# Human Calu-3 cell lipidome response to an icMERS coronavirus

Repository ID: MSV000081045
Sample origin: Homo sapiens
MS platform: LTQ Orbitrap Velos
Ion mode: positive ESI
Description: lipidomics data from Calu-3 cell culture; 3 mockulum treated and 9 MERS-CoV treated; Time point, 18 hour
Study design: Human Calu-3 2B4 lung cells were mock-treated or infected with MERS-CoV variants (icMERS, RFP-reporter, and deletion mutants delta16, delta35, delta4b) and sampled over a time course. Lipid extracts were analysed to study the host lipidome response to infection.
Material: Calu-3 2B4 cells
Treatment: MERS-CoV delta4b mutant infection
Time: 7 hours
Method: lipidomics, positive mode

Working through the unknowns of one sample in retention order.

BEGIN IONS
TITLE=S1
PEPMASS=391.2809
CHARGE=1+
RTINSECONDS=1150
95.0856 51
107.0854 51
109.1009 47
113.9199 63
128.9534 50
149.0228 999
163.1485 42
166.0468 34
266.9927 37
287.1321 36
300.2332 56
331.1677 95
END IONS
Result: Ion C24H39O4+, likely [M+H]+ of C24H38O4; structure open.

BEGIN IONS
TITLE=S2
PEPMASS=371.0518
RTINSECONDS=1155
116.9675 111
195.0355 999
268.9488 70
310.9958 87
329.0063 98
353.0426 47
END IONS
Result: Reads as metal adduct ion.

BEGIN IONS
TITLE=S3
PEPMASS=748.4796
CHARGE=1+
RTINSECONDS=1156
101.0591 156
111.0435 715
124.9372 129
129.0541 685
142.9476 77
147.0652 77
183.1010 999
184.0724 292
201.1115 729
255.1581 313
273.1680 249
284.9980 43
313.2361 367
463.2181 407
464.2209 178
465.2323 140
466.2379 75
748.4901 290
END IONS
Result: Ion C38H70NO13+, likely [M+NH4]+ of C38H66O13; structure open.

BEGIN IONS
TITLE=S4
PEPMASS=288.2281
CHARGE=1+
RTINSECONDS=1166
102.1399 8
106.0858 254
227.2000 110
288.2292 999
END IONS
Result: Best ion formula, uncertain: C17H31NNaO+. This ion alone may not settle the call.

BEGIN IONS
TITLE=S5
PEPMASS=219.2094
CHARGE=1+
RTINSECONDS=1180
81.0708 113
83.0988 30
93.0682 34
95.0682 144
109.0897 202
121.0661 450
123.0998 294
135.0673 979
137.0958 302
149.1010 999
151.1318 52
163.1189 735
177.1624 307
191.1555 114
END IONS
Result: Precursor loses C3H6 to 177.1624. Composition C16H27+; not identified further. A better scan would help confirm this. Some main peaks are unassigned, so the spectrum may be mixed.

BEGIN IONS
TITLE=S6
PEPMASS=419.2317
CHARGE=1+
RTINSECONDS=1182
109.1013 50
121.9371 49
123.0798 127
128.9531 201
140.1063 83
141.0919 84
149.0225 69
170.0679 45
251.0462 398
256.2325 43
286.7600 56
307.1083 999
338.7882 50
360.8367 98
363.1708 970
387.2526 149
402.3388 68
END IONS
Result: Precursor loses C4H8 to 363.1708. Ion C24H36O4P+, likely [M+H]+ of C24H35O4P; structure open. Likely class: Organic phosphoric acids and derivatives.
Chance of each structure for C24H35O4P [M+H]+: CC(C)(C)c1ccc(OP(=O)(O)Oc2ccccc2C(C)(C)C)c(C(C)(C)C)c1, p=8%; CCCCOP(=O)(Oc1ccc(C(C)(C)C)cc1)Oc1ccc(C(C)(C)C)cc1 (in silico), p=3%; CC(C)(C)c1cc(C(C)(C)C)c(OP(=O)(O)Oc2ccccc2)c(C(C)(C)C)c1 (in silico), p=3%; not listed, p=86%

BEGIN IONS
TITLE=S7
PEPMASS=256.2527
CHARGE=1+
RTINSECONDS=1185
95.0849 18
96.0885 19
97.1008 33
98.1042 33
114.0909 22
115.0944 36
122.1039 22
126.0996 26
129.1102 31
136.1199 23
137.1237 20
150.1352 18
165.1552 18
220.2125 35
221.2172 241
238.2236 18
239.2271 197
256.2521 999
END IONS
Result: Precursor loses NH3 to 239.2271, H2O + NH3 to 221.2172.

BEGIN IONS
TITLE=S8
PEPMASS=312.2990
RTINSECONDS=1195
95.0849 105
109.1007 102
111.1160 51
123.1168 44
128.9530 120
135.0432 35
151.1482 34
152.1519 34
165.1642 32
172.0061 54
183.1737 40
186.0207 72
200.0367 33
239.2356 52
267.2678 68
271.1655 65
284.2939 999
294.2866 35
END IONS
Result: Low-mass fragments fit 111.1160 C8H15+, 109.1007 C8H13+, 95.0849 C7H11+. Formula candidates: C18H38N3O+ 0.89. The first would be C18H37N3O as [M+H]+.

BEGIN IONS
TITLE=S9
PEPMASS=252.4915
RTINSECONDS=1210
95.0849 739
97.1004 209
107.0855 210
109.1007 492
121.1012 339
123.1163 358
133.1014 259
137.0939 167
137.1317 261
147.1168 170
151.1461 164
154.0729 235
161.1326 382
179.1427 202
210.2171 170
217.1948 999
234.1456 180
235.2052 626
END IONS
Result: No confident match or formula.

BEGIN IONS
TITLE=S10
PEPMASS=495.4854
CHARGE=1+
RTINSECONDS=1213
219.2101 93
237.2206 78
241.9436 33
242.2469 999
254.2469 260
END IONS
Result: Best ion formula, uncertain: C31H63N2O2+.
Chance of each structure for C31H62N2O2 [M+H]+: N-[(pentadecanoylamino)methyl]pentadecanamide, CCCCCCCCCCCCCCC(=O)NCNC(=O)CCCCCCCCCCCCCC, p=24%; not listed, p=76%

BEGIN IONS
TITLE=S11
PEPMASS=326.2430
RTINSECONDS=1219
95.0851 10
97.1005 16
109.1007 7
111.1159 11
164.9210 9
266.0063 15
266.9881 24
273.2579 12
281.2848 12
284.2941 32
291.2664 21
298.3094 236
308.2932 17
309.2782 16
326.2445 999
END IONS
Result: Composition C20H33NNaO+; not identified further. This ion alone may not settle the call.

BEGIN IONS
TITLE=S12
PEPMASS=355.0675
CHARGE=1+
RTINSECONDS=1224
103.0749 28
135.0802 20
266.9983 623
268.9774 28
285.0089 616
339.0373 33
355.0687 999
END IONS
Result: Reads as siloxane background ion.

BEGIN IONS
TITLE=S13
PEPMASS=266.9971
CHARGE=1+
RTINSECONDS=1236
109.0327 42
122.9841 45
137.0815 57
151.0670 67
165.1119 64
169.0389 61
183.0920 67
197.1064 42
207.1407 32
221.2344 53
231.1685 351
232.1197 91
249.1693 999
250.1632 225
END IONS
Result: No annotation.

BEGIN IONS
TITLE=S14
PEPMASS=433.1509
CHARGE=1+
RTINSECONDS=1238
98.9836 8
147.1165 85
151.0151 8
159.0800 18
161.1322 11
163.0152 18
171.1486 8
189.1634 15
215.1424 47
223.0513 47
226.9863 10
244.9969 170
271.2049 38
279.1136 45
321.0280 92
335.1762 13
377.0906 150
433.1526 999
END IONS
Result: Precursor loses C4H8 to 377.0906. Low-mass fragments fit 161.1322 C12H17+, 147.1165 C11H15+. Formula candidates: C24H27NaO4P+ 0.17.

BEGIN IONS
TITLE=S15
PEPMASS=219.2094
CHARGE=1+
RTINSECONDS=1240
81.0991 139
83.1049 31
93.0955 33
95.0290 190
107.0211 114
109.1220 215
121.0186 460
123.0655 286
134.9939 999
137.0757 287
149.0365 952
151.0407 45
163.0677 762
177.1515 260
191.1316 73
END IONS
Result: Composition C16H27+; not identified further. A better scan would help confirm this. Some main peaks are unassigned, so the spectrum may be mixed.

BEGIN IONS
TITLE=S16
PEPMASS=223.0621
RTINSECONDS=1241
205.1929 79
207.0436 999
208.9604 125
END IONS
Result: Reads as siloxane background ion. A better scan would help confirm this.

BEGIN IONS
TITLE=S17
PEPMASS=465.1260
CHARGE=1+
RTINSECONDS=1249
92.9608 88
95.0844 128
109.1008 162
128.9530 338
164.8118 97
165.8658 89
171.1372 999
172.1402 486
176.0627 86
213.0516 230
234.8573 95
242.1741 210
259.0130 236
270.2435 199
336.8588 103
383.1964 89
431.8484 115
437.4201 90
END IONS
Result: Low-mass fragments fit 171.1372 C10H19O2+, 109.1008 C8H13+.

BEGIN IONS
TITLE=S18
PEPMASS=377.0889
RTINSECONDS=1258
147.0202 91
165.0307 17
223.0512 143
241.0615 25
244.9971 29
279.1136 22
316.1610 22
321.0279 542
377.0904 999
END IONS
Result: Reads as metal adduct ion.

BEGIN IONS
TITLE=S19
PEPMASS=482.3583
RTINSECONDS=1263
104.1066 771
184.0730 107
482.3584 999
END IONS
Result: Likely the lipid LPC O-16:0 (C24H52NO6P, [M+H]+).

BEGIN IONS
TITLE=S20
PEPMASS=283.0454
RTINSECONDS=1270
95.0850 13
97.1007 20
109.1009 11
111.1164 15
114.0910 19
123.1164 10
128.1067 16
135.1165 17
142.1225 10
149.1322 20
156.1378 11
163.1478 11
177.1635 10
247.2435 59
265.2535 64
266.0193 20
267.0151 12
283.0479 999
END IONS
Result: Precursor loses NH3 to 266.0193. Low-mass fragments fit 95.0850 C7H11+.

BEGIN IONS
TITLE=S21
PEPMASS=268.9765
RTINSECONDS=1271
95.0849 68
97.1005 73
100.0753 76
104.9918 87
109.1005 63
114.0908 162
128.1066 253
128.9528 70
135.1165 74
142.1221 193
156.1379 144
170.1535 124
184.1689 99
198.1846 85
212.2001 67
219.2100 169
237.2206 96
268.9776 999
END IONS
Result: Unassigned.

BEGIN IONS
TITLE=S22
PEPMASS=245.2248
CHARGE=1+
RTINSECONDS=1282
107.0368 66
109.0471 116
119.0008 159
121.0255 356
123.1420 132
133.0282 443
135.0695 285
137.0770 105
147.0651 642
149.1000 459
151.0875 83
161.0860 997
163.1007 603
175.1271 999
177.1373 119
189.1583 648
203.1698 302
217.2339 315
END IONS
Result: Best ion formula, uncertain: C18H29+. Possibly formed in the source. Some main peaks are unassigned, so the spectrum may be mixed.

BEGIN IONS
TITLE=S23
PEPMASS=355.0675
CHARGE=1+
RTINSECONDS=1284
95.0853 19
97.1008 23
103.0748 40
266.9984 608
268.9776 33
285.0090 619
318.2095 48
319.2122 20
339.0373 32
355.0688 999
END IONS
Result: Reads as siloxane background ion.

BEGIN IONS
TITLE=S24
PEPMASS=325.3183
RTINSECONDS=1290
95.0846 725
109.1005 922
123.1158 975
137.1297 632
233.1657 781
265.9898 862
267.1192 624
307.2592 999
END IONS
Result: Best ion formula, uncertain: C20H41N2O+. A better scan would help confirm this.

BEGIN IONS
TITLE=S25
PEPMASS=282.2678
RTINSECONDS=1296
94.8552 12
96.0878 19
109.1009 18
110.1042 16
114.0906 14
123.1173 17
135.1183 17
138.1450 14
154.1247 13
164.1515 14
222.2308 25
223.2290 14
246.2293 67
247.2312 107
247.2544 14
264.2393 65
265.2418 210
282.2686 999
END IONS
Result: Precursor loses NH3 to 265.2418, H2O + NH3 to 247.2312.
